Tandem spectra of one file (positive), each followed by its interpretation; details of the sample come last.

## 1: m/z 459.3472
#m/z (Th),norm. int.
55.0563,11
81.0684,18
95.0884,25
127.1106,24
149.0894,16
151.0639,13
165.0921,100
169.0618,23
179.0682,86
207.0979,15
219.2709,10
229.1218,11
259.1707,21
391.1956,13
Best ion formula, uncertain: C29H47O4+. Another ion of the same compound would help confirm this. Observed at 0.9 min.

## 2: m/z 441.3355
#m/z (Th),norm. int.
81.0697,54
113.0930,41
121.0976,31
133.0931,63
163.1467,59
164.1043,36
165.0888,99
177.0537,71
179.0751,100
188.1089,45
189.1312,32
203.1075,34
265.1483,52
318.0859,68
Ion C29H45O3+, likely [M+H]+ of C29H44O3; structure open. Much of the strong signal is not assigned to this ion. Observed at 0.9 min.

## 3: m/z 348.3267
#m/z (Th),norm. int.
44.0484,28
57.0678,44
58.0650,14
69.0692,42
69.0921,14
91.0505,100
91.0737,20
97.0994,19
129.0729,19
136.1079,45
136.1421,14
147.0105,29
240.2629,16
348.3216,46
Best ion formula, uncertain: C23H42NO+. Much of the strong signal is not assigned to this ion. Observed at 1.0 min.

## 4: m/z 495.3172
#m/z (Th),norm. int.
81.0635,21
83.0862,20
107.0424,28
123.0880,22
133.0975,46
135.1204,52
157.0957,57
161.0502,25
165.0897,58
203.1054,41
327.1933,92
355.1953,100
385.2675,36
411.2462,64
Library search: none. No formula scored well. By mass alone: 83.0862 C6H11+. Observed at 1.0 min.

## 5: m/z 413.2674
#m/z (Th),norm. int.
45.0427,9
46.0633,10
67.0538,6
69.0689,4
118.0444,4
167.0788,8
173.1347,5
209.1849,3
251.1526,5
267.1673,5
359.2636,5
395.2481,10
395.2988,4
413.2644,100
The ion is C24H38NaO4+. Another ion of the same compound would help confirm this. Observed at 1.0 min.

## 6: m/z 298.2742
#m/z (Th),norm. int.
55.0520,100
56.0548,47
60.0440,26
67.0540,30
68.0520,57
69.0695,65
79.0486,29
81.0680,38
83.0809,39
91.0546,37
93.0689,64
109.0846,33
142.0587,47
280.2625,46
Ion C18H36NO2+, likely [M+H]+ of C18H35NO2; structure open. Much of the strong signal is not assigned to this ion. Observed at 1.0 min.

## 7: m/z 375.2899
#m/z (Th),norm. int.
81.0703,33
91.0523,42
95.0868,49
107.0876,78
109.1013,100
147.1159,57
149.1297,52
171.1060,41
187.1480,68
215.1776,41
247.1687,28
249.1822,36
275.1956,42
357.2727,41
The ion is C24H39O3+. Much of the strong signal is not assigned to this ion. Observed at 1.1 min.

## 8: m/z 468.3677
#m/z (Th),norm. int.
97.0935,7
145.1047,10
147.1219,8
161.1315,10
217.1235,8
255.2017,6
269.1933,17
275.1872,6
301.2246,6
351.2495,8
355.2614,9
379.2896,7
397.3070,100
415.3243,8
Ion C27H50NO5+, likely [M+NH4]+ of C27H46O5; structure open. Likely class: Steroids and steroid derivatives. Confidence 0.79. Observed at 1.2 min.
Structure candidates for C27H46O5 [M+NH4]+, most likely first: CCC1C(O)C2C(CC(O)C3(C)C(C(C)CC(C)C(=O)O)CCC23)C2(C)CCC(O)CC12, p=10%; 3alpha,7alpha,24-trihydroxy-5beta-cholestan-26-oic acid, CC(CCC(O)C(C)C(=O)O)C1CCC2C3C(O)CC4CC(O)CCC4(C)C3CCC12C, p=4%; CCCC1C(O)C2C(CC(O)C3(C)C(C(C)CCC(=O)O)CCC23)C2(C)CCC(O)CC12, p=4%; trihydroxycholestanoic acid, CC(CCCC(C)C1CCC2C3C(O)CC4CC(O)CCC4(C)C3CC(O)C12C)C(=O)O, p=4%; 1beta,3alpha,7alpha-trihydroxy-5beta-cholestan-26-oic acid, CC(CCCC(C)C1CCC2C3C(O)CC4CC(O)CC(O)C4(C)C3CCC12C)C(=O)O, p=3%; not listed, p=75%
Fragment ions: 161.1315 = C12H17+; 355.2614 = C24H35O2+; 397.3070 = C27H41O2+ (loss of H9NO3)

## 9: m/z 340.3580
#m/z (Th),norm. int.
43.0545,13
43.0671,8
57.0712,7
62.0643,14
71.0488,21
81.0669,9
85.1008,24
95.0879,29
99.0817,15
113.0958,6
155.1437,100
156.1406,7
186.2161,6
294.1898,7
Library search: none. Ranked ion formulas (unconfirmed): C22H46NO+ (39% of fragment height). The first would be C22H45NO as [M+H]+. Under C22H46NO+: peaks explained: 155.1437 C10H19O+, 113.0958 C7H13O+, 85.1008 C6H13+, 71.0488 C4H7O+, 43.0545 C3H7+. Observed at 1.2 min.

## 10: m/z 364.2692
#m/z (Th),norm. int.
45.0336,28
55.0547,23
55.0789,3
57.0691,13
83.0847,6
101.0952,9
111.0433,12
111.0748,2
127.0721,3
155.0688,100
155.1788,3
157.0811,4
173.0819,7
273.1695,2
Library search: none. No formula scored well. By mass alone: 83.0847 C6H11+, 57.0691 C4H9+, 55.0547 C4H7+, 45.0336 C2H5O+. Observed at 1.2 min.

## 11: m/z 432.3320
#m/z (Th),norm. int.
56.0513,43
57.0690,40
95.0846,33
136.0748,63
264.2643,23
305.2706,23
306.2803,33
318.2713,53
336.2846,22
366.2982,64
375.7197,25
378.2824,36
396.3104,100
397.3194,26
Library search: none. Ranked ion formulas (unconfirmed): C23H46NO6+ (59% of fragment height). Mass differences fit 2 H2O to 396.3104. By mass alone: 95.0846 C7H11+, 57.0690 C4H9+. Observed at 1.3 min.

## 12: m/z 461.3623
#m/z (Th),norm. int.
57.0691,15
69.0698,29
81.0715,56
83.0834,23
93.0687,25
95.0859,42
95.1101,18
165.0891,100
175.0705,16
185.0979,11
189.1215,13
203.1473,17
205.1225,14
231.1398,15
Best ion formula, uncertain: C29H49O4+. Much of the strong signal is not assigned to this ion. Observed at 1.3 min.

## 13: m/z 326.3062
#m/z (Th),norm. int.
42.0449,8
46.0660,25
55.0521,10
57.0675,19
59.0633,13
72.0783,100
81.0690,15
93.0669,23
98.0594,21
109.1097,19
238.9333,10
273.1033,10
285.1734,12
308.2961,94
The ion is C20H40NO2+. Much of the strong signal is not assigned to this ion. Observed at 1.4 min.

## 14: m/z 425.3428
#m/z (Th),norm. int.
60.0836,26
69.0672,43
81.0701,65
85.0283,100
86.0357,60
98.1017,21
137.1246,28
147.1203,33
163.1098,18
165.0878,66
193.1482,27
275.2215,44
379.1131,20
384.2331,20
Best ion formula, uncertain: C29H45O2+. Much of the strong signal is not assigned to this ion. Observed at 1.4 min.

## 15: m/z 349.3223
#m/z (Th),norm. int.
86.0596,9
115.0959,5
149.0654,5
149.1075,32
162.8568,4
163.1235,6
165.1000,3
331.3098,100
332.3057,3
Ion C22H41N2O+, likely [M+H]+ of C22H40N2O; structure open. Confidence 0.73. Observed at 1.5 min.
Fragment ions: 86.0596 = C4H8NO+; 149.1075 = C9H13N2+; 163.1235 = C10H15N2+; 331.3098 = C22H39N2+ (loss of H2O)

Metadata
Organism: Canis lupus familiaris
Study design: Primary metabolites were profiled in dog gastrointestinal tract contents from four sites: duodenum, ileum, colon and rectum. Samples came from six dogs euthanized for unrelated reasons.
Method: LC-QTOF CSH column, positive mode, MS/MS
Material: colon contents (pooled)
Dataset: Metabolomics Workbench ST000328 - GNPS - Primary metabolites at different points along dog gastrointestinal tract (CSH chromatography)
